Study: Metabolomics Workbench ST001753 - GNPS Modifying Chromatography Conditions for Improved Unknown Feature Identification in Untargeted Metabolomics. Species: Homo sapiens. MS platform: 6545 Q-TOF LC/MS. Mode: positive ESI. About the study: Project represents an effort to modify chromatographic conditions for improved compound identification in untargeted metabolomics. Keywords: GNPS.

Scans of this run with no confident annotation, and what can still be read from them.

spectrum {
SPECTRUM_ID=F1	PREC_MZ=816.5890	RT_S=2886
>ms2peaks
- 816.5874 (100) (C46H84NNaO7P+ (precursor)),
- 757.5119 (17) (C43H75NaO7P+ (C3H9N lost)),
- 86.0966 (3) (C5H12N+),
- 758.5137 (2),
- 633.5181 (2),
- 611.5372 (1),
- 146.9810 (1) (C2H5NaO4P+),
- 57.0712 (1),
- 97.1004 (1),
- 71.0869 (1)
}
Ion C46H84NNaO7P+, likely [M+Na]+ of C46H84NO7P; structure open.

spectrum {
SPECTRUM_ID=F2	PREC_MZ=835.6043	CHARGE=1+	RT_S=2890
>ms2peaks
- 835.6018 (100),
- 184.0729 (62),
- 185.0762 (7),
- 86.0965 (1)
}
Likely the lipid PC 40:6 (C48H84NO8P, [M+H]+). What was isolated is the M+1 isotope of that ion.

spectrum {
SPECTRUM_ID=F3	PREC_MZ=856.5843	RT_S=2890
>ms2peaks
- 856.5809 (100) (C48H84NNaO8P+ (precursor)),
- 797.5074 (13) (C45H75NaO8P+ (C3H9N lost)),
- 673.5150 (8),
- 86.0967 (5) (C5H12N+),
- 798.5110 (4),
- 146.9809 (3) (C2H5NaO4P+),
- 674.5242 (2),
- 85.1044 (1),
- 767.5984 (1),
- 179.1744 (1),
- 816.5837 (1),
- 673.4399 (1),
- 651.5338 (1),
- 854.4269 (1),
- 133.0999 (1),
- 832.5712 (1),
- 81.0683 (1)
}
Ion C48H84NNaO8P+, likely [M+Na]+ of C48H84NO8P; structure open. Likely class: Glycerophospholipids.

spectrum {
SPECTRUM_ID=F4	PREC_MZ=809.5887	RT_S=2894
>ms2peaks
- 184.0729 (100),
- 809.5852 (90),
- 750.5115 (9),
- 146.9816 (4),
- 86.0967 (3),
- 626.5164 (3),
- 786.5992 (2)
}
Ion formula probably C44H84NNaO8P+. What was isolated is the M+1 isotope of that ion.

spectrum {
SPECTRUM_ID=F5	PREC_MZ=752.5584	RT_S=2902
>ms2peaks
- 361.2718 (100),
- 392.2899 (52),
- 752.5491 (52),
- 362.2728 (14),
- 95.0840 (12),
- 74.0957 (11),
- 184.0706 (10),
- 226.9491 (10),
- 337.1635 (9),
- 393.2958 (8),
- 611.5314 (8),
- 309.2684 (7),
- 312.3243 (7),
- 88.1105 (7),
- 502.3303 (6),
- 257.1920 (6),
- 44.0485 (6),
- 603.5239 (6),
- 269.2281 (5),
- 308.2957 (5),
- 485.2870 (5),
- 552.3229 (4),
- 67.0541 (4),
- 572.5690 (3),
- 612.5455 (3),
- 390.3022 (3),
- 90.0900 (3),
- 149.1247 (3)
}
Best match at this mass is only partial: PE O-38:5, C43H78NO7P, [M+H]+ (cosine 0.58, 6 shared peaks). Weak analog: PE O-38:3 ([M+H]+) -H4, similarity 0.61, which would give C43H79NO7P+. Ranked ion formulas (unconfirmed): C41H80NNaO7P+ (score 0.19, explains 91%). Low-mass fragments fit 74.0957 C4H12N+, 44.0485 C2H6N+.

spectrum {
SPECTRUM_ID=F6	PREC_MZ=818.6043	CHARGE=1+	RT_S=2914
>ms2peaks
- 818.6016 (100) (C46H86NNaO7P+ (precursor)),
- 759.5254 (17) (C43H77NaO7P+ (C3H9N lost)),
- 184.0725 (8),
- 86.0968 (3) (C5H12N+),
- 146.9806 (2) (C2H5NaO4P+),
- 635.5356 (2),
- 760.5436 (1),
- 547.4669 (1),
- 521.4568 (1),
- 249.2585 (1) (C18H33+),
- 119.0861 (1) (C9H11+),
- 545.4589 (1) (C35H61O4+),
- 677.5497 (1),
- 613.5561 (1),
- 519.4366 (1),
- 185.0703 (1),
- 98.9871 (1),
- 164.0074 (1),
- 575.4963 (1),
- 636.5476 (1)
}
Ion C46H86NNaO7P+, likely [M+Na]+ of C46H86NO7P; structure open. Likely class: Glycerophospholipids.

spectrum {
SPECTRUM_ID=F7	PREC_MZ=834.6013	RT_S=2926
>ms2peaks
- 834.5979 (100) (C46H86NNaO8P+ (precursor)),
- 775.5250 (11) (C43H77NaO8P+ (C3H9N lost)),
- 651.5311 (5),
- 146.9818 (3) (C2H5NaO4P+),
- 86.0968 (2) (C5H12N+),
- 629.5467 (1),
- 776.5225 (1) (C42H76NNaO8P+ (C4H10 lost)),
- 184.0738 (1),
- 652.5335 (1)
}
Ion formula probably C46H86NNaO8P+.

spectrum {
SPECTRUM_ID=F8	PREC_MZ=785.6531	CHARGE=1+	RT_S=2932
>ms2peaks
- 184.0730 (100) (C5H15NO4P+),
- 785.6519 (33) (C45H90N2O6P+ (precursor)),
- 185.0761 (2)
}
Likely the lipid SM 40:2;O2 (C45H89N2O6P, [M+H]+).

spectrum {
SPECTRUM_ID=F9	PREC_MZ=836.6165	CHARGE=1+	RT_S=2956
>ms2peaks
- 836.6133 (100) (C46H88NNaO8P+ (precursor)),
- 777.5402 (12) (C43H79NaO8P+ (C3H9N lost)),
- 146.9824 (6) (C2H5NaO4P+),
- 653.5461 (5),
- 86.0963 (2) (C5H12N+),
- 184.0744 (2),
- 811.6003 (2),
- 778.5464 (2),
- 631.5510 (1),
- 810.5855 (1),
- 57.0695 (1) (C4H9+),
- 833.6508 (1),
- 795.6181 (1),
- 654.5516 (1),
- 141.1260 (1) (C9H17O+),
- 834.6512 (1),
- 768.6015 (1),
- 226.9525 (1),
- 185.0728 (1),
- 775.5853 (1)
}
Ion formula probably C46H88NNaO8P+. Likely class: Glycerophospholipids.

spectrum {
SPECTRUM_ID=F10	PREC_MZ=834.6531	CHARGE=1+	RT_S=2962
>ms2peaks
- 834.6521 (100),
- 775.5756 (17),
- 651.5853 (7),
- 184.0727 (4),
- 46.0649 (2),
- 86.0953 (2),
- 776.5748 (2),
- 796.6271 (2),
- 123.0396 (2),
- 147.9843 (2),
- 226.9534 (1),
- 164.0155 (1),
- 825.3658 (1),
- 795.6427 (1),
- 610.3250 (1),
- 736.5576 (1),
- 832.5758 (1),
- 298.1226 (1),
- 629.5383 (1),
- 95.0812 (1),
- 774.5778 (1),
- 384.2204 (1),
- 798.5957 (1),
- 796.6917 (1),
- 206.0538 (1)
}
Neutral losses: C3H9N to 775.5756. Low-mass fragments fit 86.0953 C5H12N+, 46.0649 C2H8N+.

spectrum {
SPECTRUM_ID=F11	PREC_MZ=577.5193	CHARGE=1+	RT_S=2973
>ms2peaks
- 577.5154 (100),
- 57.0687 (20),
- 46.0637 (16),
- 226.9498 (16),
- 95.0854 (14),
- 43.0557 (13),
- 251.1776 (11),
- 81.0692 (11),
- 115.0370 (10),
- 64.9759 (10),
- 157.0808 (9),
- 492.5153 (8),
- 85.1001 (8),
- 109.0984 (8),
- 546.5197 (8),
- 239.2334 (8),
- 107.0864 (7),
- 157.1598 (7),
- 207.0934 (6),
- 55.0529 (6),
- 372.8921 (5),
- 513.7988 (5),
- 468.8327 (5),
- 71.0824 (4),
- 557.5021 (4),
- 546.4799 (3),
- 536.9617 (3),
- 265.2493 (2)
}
Neutral losses: CH5N to 546.4799. Low-mass fragments fit 157.1598 C10H21O+, 107.0864 C8H11+, 95.0854 C7H11+, 85.1001 C6H13+, 57.0687 C4H9+, 55.0529 C4H7+.

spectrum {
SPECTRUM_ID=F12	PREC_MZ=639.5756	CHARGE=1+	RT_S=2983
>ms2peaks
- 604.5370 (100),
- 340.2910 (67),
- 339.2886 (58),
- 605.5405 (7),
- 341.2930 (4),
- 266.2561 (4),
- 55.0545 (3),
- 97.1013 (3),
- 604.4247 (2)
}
Ion formula probably C39H76NO5+.

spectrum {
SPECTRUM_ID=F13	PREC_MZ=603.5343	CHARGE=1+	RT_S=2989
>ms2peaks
- 603.5333 (100) (C39H71O4+ (precursor)),
- 69.0695 (19) (C5H9+),
- 265.2484 (8),
- 217.1582 (7) (C15H21O+),
- 71.0863 (7) (C5H11+),
- 96.0851 (6),
- 83.0855 (6) (C6H11+),
- 43.0172 (6) (C2H3O+),
- 313.2340 (6),
- 121.0979 (6),
- 81.0690 (5) (C6H9+),
- 235.0946 (5),
- 100.1124 (4),
- 262.2526 (4),
- 99.1150 (4),
- 97.0999 (4) (C7H13+),
- 123.1153 (3),
- 236.9253 (2),
- 569.2825 (2),
- 568.5219 (2),
- 149.1294 (2),
- 245.2202 (2),
- 305.2397 (2),
- 95.0851 (2) (C7H11+),
- 539.0980 (1),
- 107.0859 (1) (C8H11+),
- 529.4950 (1) (C36H65O2+ (C3H6O2 lost)),
- 509.7020 (1)
}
Ion formula probably C39H71O4+.

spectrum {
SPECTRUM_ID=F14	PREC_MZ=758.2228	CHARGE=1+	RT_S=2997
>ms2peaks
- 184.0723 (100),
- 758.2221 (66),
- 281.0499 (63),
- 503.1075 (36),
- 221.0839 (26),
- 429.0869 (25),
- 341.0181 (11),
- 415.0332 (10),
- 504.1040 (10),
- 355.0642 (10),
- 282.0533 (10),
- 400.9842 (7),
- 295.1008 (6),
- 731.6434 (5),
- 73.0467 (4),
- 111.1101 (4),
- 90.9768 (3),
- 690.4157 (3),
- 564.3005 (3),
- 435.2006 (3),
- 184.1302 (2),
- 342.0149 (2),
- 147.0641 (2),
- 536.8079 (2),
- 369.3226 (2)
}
Likely siloxane background ion.

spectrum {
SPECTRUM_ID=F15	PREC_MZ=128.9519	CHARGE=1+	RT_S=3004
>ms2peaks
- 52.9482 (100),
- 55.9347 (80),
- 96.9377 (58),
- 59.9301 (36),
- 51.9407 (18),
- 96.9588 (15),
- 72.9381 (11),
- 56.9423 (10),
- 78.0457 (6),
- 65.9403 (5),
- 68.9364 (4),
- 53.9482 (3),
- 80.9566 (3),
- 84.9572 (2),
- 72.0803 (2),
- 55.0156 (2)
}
Likely inorganic or metal-containing ion.
